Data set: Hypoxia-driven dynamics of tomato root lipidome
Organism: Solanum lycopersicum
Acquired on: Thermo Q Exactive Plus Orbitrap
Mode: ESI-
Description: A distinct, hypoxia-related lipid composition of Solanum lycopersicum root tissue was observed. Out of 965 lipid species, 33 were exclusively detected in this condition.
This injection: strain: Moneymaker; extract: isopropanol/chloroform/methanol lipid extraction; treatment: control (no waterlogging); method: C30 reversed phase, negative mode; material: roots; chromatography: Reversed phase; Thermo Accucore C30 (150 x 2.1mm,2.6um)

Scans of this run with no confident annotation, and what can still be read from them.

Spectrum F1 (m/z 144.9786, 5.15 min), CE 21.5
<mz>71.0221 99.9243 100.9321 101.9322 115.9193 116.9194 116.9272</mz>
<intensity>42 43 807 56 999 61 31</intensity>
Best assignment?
Likely inorganic or metal-containing ion. Estimated probability 0.80. The spectrum may be mixed.

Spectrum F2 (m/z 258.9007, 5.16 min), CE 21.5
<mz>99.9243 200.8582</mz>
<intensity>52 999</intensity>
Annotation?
Likely inorganic or metal-containing ion. This scan alone may not settle the call. Estimated probability 0.78.

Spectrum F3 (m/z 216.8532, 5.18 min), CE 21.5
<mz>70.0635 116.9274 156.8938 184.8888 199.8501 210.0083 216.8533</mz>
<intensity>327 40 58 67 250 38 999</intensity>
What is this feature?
Likely inorganic or metal-containing ion. Estimated probability 0.80.

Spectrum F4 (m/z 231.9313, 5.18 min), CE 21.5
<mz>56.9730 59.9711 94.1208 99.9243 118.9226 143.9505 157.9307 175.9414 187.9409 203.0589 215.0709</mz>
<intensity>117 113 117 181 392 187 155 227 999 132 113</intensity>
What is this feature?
Likely inorganic or metal-containing ion. Estimated probability 0.80.

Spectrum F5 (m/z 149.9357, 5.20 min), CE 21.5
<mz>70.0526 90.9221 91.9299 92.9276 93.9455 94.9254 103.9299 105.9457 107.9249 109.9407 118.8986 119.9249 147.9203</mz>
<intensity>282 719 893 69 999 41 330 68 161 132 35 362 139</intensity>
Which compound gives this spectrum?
Likely inorganic or metal-containing ion. Estimated probability 0.80.

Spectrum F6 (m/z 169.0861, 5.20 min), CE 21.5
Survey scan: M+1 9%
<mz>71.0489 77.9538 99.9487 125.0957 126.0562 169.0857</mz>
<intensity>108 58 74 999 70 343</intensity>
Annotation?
Mass differences fit CO2 to 125.0957. Formula: undetermined. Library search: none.

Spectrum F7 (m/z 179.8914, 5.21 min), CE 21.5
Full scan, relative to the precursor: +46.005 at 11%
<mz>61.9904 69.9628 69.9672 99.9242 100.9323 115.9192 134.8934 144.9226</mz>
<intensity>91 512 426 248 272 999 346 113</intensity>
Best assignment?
Likely inorganic or metal-containing ion. Estimated probability 0.80.

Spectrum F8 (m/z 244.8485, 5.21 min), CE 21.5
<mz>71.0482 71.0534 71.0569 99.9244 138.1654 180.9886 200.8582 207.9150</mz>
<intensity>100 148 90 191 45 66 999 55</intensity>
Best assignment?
Likely inorganic or metal-containing ion. This scan alone may not settle the call. Estimated probability 0.78.
